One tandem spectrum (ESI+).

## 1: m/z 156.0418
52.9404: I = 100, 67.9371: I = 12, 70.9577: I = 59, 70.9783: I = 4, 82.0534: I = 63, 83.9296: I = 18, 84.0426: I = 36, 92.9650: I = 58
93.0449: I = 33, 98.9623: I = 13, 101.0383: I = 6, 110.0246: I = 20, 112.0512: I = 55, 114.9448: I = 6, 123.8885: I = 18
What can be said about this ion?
Mass differences fit CO2 to 112.0512. Fragments with one fitting formula: 101.0383 C8H5+, 93.0449 C5H5N2+. No confident formula. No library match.

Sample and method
Sample origin: Homo sapiens
Mass spectrometer: 6545 Q-TOF LC/MS
Data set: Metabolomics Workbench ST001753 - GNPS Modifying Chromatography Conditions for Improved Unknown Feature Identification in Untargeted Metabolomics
Tags: GNPS
